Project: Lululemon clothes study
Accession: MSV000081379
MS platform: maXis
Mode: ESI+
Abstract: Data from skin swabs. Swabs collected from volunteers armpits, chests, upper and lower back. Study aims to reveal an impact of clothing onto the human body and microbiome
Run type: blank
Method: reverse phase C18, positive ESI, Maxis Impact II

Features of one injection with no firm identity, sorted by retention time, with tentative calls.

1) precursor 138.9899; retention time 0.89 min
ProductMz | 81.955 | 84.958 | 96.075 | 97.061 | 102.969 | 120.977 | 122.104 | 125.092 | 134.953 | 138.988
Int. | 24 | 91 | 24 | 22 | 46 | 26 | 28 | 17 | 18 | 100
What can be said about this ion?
Likely calcium adduct ion: CaCH7O5+. This scan alone may not settle the call. (p = 0.82)

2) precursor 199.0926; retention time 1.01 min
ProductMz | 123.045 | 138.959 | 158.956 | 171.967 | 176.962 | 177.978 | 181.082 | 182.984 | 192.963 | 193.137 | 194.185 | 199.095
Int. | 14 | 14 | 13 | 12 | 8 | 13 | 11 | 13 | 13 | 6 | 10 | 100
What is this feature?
Tentative composition C8H16NaO4+. Another ion of the same compound would help confirm this.

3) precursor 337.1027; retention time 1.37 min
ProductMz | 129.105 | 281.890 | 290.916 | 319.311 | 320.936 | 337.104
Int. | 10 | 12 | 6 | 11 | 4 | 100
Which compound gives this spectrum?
Tentative composition C18H18NaO5+. Another ion of the same compound would help confirm this.

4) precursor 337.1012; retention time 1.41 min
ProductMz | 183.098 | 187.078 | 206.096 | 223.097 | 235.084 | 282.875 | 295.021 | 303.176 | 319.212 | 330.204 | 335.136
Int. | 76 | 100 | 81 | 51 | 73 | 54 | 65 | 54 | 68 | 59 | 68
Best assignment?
Tentative composition C18H18NaO5+. Another ion of the same compound would help confirm this.

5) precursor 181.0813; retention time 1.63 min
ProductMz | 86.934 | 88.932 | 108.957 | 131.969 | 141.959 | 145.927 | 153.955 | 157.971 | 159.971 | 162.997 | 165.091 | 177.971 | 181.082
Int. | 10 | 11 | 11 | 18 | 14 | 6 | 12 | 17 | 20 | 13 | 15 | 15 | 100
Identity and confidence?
Tentative composition C8H14NaO3+. Another ion of the same compound would help confirm this.

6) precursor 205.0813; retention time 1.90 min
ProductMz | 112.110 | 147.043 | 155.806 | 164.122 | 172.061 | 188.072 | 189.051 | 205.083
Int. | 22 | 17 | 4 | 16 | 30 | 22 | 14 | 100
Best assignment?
Tentative composition C10H14NaO3+. Another ion of the same compound would help confirm this.

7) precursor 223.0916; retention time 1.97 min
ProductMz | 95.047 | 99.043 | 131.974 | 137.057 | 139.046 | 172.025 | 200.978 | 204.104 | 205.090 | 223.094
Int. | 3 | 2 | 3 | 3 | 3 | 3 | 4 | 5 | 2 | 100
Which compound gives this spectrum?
Tentative composition C10H16NaO4+. This scan alone may not settle the call.

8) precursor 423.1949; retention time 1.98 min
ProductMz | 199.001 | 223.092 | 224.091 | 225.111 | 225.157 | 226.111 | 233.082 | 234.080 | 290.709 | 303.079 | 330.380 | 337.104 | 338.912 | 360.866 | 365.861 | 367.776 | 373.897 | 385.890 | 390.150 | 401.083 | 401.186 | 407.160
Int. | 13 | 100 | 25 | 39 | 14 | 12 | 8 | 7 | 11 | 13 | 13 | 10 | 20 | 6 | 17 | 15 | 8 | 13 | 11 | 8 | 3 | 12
ann | - | C10H16NaO4+ | - | - | - | - | - | - | - | - | - | - | - | - | - | - | - | - | - | - | - | -
Best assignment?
Tentative composition C20H32NaO8+. This scan alone may not settle the call. (p = 0.81)

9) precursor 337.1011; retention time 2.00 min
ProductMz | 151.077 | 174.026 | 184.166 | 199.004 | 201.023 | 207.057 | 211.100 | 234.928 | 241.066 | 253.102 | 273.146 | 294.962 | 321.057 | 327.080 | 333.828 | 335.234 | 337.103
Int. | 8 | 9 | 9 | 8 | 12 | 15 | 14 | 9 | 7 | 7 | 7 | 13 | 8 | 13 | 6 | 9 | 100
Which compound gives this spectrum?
Tentative composition C18H18NaO5+. Another ion of the same compound would help confirm this.

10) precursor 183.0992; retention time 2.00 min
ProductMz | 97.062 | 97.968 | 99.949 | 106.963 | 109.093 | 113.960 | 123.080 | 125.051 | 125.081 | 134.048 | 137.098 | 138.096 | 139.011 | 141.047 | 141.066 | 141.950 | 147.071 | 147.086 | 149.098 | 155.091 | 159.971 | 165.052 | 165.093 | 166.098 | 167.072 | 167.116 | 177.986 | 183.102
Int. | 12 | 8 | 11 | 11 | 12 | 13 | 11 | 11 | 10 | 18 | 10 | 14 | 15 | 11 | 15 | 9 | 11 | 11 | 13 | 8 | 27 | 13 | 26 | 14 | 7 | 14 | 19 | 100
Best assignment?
The ion is C10H15O3+. This scan alone may not settle the call. Much of the strong signal is not assigned to this ion.

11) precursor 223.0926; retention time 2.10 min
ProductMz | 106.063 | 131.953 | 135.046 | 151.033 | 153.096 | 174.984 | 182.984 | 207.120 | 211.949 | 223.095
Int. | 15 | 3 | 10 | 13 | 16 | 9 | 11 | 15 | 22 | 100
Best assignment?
Tentative composition C10H16NaO4+. This scan alone may not settle the call.

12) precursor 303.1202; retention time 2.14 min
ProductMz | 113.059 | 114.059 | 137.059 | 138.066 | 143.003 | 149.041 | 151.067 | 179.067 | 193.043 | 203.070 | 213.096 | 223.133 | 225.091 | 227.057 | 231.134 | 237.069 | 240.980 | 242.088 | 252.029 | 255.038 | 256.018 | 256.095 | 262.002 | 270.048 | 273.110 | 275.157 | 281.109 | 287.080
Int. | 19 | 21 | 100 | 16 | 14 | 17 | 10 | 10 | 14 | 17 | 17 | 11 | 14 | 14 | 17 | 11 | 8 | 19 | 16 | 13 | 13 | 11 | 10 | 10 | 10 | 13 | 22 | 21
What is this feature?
The ion is C17H19O5+. This scan alone may not settle the call. Much of the strong signal is not assigned to this ion.

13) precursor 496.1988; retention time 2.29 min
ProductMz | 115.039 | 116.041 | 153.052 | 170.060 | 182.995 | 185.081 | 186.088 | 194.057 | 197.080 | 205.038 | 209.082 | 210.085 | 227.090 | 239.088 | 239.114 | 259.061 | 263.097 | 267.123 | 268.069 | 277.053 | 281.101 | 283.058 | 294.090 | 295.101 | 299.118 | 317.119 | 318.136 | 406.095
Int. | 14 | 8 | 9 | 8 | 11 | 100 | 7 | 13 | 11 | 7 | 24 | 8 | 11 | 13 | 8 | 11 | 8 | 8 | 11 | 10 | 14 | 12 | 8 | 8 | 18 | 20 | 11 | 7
ann | C5H7O3+ | - | - | C11H8NO+ | - | C9H13O4+ | - | - | C10H13O4+ | - | C11H13O4+ | - | C11H15O5+ | C19H11+ | C9H19O7+ | C14H11O5+ | - | C14H19O5+ | C8H14NO9+ | C10H13O9+ | - | - | - | C11H19O9+ | - | - | - | -
What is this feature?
Tentatively Kelampayoside A, COc1cc(OC2OC(COC3OCC(O)(CO)C3O)C(O)C(O)C2O)cc(OC)c1OC or a related isomer (C20H30O13, [M+NH4]+). (p = 0.58).
Structure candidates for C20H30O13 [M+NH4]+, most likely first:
- 0.14 COc1cc(OC2OC(COC3OCC(O)C(O)C3O)C(O)C(O)C2O)cc(OC)c1OC
- 0.12 Kelampayoside A, COc1cc(OC2OC(COC3OCC(O)(CO)C3O)C(O)C(O)C2O)cc(OC)c1OC
- 0.74 other

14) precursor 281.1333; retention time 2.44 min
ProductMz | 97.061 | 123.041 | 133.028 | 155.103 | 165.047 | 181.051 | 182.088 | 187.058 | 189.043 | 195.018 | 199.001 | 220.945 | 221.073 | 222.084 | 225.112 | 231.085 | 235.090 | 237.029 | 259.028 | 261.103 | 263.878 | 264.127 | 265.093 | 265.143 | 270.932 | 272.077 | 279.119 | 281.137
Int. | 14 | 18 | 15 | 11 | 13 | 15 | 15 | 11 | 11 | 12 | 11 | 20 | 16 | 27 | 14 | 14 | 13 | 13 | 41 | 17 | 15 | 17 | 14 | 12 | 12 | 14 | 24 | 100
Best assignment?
Tentative composition C13H22NaO5+. Another ion of the same compound would help confirm this.

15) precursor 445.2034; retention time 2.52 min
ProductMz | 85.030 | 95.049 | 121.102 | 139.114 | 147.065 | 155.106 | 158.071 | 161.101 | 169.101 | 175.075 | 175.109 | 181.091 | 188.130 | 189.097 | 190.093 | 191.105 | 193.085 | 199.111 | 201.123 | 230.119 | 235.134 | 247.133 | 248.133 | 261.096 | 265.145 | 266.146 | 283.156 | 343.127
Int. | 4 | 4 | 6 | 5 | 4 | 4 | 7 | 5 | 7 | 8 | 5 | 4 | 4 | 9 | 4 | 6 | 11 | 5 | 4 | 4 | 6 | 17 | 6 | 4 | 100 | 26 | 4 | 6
ann | C4H5O2+ | C6H7O+ | C9H13+ | - | - | C9H15O2+ | - | - | C13H13+ | C11H11O2+ | - | - | - | - | - | C12H15O2+ | C11H13O3+ | C14H15O+ | - | - | C14H19O3+ | C15H19O3+ | - | C11H17O7+ | C15H21O4+ | - | C15H23O5+ | -
What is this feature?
Ion C21H33O10+, likely [M+H]+ of C21H32O10; structure open. (p = 0.79).
Structure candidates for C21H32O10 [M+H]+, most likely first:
- 0.30 dihydrophaseic acid 4-O-glucoside, CC(C=CC1(O)C2(C)COC1(C)CC(OC1OC(CO)C(O)C(O)C1O)C2)=CC(=O)O
- 0.04 CC1C(=O)CC23CC(=O)OC2(CC(O)C3C)C1(C)COC1OC(CO)C(O)C(O)C1O
- 0.66 other

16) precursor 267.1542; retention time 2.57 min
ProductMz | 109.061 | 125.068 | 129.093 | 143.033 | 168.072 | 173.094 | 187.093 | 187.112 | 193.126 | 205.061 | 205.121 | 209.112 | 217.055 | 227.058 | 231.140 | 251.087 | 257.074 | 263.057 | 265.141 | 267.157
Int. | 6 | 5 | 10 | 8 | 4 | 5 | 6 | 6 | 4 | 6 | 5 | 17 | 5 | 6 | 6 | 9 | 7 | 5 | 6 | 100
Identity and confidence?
Tentative composition C13H24NaO4+. This scan alone may not settle the call.

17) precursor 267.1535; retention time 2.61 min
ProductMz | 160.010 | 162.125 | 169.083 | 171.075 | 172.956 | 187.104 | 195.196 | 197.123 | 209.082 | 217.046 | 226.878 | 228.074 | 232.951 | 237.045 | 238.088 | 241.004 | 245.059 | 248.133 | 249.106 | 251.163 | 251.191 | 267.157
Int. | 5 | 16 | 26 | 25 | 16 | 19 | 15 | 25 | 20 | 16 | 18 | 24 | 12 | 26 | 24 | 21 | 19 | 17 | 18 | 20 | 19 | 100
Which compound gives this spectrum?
Tentative composition C13H24NaO4+. This scan alone may not settle the call.

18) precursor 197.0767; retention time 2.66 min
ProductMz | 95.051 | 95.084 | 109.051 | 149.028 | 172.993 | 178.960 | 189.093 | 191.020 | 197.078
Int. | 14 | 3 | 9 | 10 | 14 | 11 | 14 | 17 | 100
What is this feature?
Tentative composition C8H14NaO4+. This scan alone may not settle the call.

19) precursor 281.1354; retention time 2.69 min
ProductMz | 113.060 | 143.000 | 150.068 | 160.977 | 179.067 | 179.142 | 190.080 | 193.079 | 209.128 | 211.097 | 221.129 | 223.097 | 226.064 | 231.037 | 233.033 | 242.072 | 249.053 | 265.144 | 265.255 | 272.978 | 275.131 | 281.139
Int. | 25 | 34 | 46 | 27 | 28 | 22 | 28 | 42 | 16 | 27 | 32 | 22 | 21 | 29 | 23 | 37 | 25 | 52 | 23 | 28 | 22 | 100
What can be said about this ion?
Tentative composition C15H21O5+. This scan alone may not settle the call.
